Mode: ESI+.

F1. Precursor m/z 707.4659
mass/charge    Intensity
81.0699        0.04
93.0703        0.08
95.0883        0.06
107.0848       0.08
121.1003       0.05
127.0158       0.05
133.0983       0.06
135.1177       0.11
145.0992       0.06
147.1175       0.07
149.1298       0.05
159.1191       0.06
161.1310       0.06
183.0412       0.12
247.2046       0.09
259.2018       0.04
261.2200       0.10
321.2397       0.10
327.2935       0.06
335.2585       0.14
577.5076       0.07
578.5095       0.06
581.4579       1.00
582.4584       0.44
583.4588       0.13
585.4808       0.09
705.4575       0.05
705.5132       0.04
Tentative composition C40H68O8P+. Class: Glycerophospholipids. This ion alone may not settle the call. Estimated probability 0.71. Retention time: 11.5 min.

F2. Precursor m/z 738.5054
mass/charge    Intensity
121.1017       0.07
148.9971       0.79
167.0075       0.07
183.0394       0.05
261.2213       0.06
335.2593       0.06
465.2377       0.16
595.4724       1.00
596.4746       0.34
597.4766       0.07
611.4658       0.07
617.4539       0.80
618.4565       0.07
Tentative composition C41H73NO8P+. Estimated probability 0.84. Retention time: 11.7 min.

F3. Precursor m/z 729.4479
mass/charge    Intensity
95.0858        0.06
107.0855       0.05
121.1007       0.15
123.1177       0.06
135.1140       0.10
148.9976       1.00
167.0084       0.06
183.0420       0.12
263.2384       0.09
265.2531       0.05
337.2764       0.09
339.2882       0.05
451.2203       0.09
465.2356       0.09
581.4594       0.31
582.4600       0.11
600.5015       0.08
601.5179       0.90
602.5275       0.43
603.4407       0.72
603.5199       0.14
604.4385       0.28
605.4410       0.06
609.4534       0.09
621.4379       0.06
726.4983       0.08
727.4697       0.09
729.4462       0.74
Tentative composition C40H67NaO8P+. Estimated probability 0.72. Retention time: 11.5 min.
Possible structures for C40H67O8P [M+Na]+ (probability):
  CCC=CCC=CCC=CCC=CCCCCC(=O)OC(COC(=O)CCCCCCCC=CCC=CCCCC)COP(=O)(O)OCC: 0.10
  CCC=CCC=CCC=CCC=CCC=CCC=CCCC(=O)OC(COC(=O)CCCCCCCCCCCC)COP(=O)(O)OCC: 0.06
  CCC=CCC=CCC=CCC=CCC=CCCCC(=O)OC(COC(=O)CCCCCCCC=CCCCCC)COP(=O)(O)OCC: 0.04
  not listed: 0.80

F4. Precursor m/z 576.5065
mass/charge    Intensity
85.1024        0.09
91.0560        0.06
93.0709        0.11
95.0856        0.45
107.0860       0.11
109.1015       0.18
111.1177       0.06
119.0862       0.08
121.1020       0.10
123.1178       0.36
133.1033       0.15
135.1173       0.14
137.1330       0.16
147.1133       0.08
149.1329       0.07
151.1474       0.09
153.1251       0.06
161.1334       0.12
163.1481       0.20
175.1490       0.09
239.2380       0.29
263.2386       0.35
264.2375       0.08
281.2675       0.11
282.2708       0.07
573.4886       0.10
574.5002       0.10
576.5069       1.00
By mass alone: 163.1481 C12H19+, 137.1330 C10H17+, 123.1178 C9H15+, 109.1015 C8H13+, 95.0856 C7H11+. Retention time: 10.4 min.

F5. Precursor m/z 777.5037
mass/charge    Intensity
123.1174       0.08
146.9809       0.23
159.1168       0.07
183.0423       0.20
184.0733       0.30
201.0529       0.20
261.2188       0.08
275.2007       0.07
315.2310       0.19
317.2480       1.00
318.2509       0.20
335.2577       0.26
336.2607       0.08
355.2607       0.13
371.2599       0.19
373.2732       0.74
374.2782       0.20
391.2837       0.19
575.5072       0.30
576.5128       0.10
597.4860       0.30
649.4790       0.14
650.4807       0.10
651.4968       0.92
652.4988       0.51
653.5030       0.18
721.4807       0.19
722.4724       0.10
By mass alone: 159.1168 C12H15+, 123.1174 C9H15+. Retention time: 10.7 min.

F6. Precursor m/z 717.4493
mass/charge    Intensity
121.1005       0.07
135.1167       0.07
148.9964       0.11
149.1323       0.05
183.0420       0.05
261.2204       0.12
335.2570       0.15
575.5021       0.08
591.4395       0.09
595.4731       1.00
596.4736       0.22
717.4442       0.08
By mass alone: 135.1167 C10H15+, 121.1005 C9H13+. Retention time: 11.6 min.

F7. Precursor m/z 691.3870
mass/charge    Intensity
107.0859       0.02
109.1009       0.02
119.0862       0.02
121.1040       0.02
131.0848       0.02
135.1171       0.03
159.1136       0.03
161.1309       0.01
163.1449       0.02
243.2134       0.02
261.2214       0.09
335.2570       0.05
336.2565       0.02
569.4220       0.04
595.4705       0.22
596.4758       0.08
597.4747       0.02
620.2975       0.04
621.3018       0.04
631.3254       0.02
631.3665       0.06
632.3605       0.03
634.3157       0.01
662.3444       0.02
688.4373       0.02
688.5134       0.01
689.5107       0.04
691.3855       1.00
Precursor loses C2H4O2 to 631.3665. By mass alone: 135.1171 C10H15+, 131.0848 C10H11+, 119.0862 C9H11+, 109.1009 C8H13+, 107.0859 C8H11+. Retention time: 10.7 min.

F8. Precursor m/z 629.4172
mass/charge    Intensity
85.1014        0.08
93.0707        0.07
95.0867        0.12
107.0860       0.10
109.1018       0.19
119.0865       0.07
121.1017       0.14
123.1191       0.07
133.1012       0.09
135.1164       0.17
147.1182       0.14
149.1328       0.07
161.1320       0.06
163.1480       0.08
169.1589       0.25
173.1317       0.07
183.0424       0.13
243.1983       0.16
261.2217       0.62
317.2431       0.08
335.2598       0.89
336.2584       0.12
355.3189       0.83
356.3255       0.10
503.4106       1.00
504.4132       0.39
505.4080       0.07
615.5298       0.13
Tentatively CCC=CCC=CCC=CCCCCCC(=O)OC(COC(=O)CCCCCCCCCCCC)COP(=O)(O)OCC or a related isomer (C34H61O8P, [M+H]+). Estimated probability 0.52. Retention time: 10.9 min.

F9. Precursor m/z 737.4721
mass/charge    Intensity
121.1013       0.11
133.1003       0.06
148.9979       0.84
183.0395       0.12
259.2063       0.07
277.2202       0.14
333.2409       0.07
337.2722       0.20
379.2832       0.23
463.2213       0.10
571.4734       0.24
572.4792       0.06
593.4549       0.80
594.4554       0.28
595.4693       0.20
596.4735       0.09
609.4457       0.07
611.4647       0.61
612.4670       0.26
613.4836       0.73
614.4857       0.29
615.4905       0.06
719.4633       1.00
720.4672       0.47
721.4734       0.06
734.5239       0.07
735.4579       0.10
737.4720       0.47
Precursor loses H2O to 719.4633. By mass alone: 133.1003 C10H13+, 121.1013 C9H13+. Ranked ion formulas (unconfirmed): C36H70N2O11P+ 0.40. Retention time: 11.3 min.

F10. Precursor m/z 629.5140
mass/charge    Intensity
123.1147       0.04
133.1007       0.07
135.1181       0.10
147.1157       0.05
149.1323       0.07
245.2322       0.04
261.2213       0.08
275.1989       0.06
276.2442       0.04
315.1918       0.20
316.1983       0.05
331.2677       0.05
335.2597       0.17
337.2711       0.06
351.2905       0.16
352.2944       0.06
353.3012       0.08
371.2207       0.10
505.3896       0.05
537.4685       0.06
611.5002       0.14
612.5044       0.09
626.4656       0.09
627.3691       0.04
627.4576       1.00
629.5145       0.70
Tentative composition C40H69O5+. Retention time: 10.7 min.

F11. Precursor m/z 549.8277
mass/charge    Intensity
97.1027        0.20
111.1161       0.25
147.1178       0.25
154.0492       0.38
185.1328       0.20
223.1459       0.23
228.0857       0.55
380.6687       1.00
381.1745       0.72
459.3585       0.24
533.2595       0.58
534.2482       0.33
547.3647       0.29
By mass alone: 147.1178 C11H15+, 111.1161 C8H15+. Retention time: 12.5 min.

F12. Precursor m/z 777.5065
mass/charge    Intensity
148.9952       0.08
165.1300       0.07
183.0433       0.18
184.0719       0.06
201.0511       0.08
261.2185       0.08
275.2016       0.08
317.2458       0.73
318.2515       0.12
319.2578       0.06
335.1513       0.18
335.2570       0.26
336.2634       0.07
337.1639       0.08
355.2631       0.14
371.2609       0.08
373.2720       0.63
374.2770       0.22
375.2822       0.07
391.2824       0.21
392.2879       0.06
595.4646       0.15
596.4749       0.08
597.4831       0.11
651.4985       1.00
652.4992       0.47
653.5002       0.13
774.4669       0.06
Tentative composition C44H74O9P+. Estimated probability 0.68. Retention time: 12.6 min.

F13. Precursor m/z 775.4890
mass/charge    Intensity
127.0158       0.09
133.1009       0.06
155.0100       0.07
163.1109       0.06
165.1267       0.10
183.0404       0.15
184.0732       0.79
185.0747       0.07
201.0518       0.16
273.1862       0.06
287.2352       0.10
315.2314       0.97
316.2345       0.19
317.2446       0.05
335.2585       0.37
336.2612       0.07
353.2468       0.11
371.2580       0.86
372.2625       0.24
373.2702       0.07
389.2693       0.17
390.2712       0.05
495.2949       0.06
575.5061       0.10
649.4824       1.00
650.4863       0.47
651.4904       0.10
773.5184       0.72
By mass alone: 133.1009 C10H13+. Retention time: 10.4 min.

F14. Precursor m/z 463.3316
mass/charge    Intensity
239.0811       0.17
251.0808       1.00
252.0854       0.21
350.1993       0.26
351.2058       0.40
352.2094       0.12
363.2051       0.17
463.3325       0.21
Tentatively 1,4-bis(octylamino)anthracene-9,10-dione, CCCCCCCCNc1ccc(NCCCCCCCC)c2c1C(=O)c1ccccc1C2=O or a related isomer (C30H42N2O2, [M+H]+). Class: Anthracenes. Estimated probability 0.52. Retention time: 10.9 min.
Possible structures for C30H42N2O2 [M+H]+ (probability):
  1,4-bis(octylamino)anthracene-9,10-dione, CCCCCCCCNc1ccc(NCCCCCCCC)c2c1C(=O)c1ccccc1C2=O: 0.26
  1,4-bis(2-ethylhexylamino)anthracene-9,10-dione, CCCCC(CC)CNc1ccc(NCC(CC)CCCC)c2c1C(=O)c1ccccc1C2=O: 0.26
  not listed: 0.48

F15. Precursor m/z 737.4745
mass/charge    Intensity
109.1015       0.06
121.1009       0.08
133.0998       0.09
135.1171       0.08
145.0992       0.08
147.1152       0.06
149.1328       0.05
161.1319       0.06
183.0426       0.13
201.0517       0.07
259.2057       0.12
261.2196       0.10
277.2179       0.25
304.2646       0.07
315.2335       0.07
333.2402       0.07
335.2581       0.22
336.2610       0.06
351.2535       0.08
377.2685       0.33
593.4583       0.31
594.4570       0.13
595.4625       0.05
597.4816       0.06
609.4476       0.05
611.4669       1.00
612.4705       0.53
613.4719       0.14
By mass alone: 161.1319 C12H17+, 149.1328 C11H17+, 135.1171 C10H15+, 121.1009 C9H13+, 109.1015 C8H13+. Retention time: 10.6 min.

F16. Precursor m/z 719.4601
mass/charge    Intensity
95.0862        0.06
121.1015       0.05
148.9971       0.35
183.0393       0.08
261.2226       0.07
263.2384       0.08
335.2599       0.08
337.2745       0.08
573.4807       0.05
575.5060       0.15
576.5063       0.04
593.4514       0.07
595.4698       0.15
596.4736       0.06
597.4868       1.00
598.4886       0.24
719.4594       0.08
Tentative composition C39H69NaO8P+. Estimated probability 0.68. Retention time: 12.9 min.
Possible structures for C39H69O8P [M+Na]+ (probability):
  CCC=CCC=CCC=CCCCCCCCC(=O)OC(COC(=O)CCCCCCCC=CCCCCCC)COP(=O)(O)OCC: 0.30
  not listed: 0.70

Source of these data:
Source given for the study: food metagenome
Mass spectrometer: maXis
Material: brussel sprout
Method: dilution 1x
Data set: GFOP - subsets - Qemistree
